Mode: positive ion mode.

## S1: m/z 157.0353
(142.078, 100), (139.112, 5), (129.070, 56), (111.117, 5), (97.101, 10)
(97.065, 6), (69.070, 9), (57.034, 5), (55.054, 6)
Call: Not annotated. It comes off at 17.5 min.

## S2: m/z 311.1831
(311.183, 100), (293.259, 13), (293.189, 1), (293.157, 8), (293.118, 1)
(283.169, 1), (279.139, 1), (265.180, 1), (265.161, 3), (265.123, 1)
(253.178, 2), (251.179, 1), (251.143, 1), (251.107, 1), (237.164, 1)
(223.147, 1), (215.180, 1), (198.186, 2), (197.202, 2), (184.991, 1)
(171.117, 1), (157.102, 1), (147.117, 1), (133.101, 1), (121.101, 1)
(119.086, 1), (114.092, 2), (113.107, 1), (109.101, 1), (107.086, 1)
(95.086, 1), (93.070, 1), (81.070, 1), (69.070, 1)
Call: By mass alone: 114.092 C6H12NO+, 95.086 C7H11+, 69.070 C5H9+. It comes off at 17.5 min.

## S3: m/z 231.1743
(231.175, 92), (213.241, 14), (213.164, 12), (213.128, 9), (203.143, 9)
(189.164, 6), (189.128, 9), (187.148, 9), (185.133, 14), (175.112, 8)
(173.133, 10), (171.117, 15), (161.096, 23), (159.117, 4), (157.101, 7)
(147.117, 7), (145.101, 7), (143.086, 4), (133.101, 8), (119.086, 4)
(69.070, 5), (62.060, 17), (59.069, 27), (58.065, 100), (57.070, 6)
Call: Mass differences fit H2O to 213.164, C2H6O to 185.133. Main product ions: 185.133 C14H17+, 171.117 C13H15+, 161.096 C11H13O+. Tentative composition C16H23O+. It comes off at 17.6 min.

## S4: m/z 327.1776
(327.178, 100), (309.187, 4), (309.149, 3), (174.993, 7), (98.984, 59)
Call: Candidate ion formulas, none certain: C15H28NaO6+, score 0.12. It comes off at 17.4 min.

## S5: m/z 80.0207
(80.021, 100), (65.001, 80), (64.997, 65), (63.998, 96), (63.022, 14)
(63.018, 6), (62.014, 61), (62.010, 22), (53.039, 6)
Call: Mass differences fit H2O to 62.010. It comes off at 17.5 min.

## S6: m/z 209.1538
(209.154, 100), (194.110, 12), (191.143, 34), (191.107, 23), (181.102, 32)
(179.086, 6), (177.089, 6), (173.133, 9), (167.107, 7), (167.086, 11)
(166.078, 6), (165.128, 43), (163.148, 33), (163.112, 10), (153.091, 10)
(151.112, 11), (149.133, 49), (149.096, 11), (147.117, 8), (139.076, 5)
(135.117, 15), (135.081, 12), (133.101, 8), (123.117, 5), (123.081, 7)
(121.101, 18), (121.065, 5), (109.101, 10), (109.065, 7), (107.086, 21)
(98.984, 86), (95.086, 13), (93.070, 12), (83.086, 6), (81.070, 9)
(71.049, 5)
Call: Mass differences fit H2O to 191.143, CH2O2 to 163.148, C4H8 to 153.091, C2H4O2 to 149.133. Main product ions: 165.128 C11H17O+, 149.133 C11H17+. The ion is C13H21O2+. (p = 1.00). It comes off at 17.4 min.

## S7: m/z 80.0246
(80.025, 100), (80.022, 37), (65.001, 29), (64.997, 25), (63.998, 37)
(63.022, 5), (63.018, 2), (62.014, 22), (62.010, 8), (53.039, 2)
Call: Mass differences fit H2O to 62.014. The ion is C2H7OS+. What was isolated is the M+1 isotope of that ion. It comes off at 17.6 min.

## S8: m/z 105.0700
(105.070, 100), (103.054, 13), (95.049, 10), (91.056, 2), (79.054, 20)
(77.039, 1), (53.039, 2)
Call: Assigned ions: 79.054 C6H7+, 77.039 C6H5+, 53.039 C4H5+. The ion is C8H9+. It comes off at 17.6 min.

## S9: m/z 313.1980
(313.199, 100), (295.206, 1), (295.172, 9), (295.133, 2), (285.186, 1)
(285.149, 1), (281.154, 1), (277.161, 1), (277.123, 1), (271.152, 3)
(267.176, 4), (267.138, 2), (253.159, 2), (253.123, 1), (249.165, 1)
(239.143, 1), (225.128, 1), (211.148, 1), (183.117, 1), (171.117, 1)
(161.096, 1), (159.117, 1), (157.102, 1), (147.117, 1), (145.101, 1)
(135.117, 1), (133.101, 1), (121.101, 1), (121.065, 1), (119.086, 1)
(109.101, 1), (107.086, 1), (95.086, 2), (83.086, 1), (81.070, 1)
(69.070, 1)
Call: Mass differences fit C3H6 to 271.152. By mass alone: 121.101 C9H13+, 95.086 C7H11+, 81.070 C6H9+. It comes off at 17.4 min.

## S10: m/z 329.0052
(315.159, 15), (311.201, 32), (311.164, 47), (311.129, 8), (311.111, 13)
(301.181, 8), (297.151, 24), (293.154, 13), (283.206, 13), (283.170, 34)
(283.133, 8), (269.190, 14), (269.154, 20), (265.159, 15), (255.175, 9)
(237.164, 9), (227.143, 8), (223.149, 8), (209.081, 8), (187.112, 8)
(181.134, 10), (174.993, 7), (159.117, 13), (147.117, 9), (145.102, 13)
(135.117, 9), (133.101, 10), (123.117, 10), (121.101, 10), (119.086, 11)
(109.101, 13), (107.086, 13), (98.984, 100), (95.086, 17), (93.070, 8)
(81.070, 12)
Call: By mass alone: 109.101 C8H13+, 107.086 C8H11+, 95.086 C7H11+. It comes off at 17.6 min.

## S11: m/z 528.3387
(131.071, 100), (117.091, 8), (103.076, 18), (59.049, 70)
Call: Fragments: 131.071 C6H11O3+, 59.049 C3H7O+. C24H50NO11+; most likely C24H46O11 as [M+NH4]+. No structure assigned. (p = 0.88). It comes off at 17.4 min.

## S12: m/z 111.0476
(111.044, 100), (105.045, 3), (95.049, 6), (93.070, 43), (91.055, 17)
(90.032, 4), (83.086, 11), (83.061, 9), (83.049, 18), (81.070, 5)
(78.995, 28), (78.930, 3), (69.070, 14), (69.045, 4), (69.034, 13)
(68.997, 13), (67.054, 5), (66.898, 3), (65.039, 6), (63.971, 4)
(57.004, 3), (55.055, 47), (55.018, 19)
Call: No annotation. It comes off at 17.4 min.

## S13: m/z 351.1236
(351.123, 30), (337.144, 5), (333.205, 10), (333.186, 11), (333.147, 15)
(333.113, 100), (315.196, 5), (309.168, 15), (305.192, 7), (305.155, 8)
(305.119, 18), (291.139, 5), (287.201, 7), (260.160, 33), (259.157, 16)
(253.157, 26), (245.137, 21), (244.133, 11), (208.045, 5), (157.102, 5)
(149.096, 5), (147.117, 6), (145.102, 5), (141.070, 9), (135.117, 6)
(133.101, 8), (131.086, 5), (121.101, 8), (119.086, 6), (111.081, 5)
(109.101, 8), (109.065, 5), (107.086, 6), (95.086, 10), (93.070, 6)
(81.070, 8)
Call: Mass differences fit H2O to 333.113, CH2O2 to 305.119. Tentative composition C21H19O5+. This scan alone may not settle the call. It comes off at 17.6 min.

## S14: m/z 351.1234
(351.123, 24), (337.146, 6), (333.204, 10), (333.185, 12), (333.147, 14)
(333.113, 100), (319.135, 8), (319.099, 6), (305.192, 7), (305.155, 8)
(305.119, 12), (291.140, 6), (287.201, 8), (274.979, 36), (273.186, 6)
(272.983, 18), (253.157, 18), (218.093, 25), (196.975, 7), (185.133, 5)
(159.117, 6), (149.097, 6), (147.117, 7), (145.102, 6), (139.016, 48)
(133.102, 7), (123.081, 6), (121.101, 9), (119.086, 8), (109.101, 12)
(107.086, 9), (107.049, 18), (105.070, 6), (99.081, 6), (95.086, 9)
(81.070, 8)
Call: Mass differences fit H2O to 333.113, CH2O2 to 305.119. By mass alone: 109.101 C8H13+, 107.049 C7H7O+, 95.086 C7H11+. It comes off at 17.4 min.

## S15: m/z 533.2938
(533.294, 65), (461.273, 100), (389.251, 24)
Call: Fragments: 461.273 C21H42NaO9+, 389.251 C18H38NaO7+. C24H46NaO11+; most likely C24H46O11 as [M+Na]+. No structure assigned. (p = 0.75). It comes off at 17.4 min.

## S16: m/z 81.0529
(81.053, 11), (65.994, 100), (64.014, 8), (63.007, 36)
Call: Tentative composition C5H6N+. What was isolated is the M+1 isotope of that ion. It comes off at 17.6 min.

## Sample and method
MS platform: Q Exactive HF
Study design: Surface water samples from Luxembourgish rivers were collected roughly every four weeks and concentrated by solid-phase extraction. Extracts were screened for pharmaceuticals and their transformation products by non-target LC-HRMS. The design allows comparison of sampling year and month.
Material: river surface water
Setting: river, Luxembourg monitoring
Extract: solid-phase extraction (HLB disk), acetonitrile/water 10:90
Method: LC-HRMS Q Exactive HF, positive mode
Project: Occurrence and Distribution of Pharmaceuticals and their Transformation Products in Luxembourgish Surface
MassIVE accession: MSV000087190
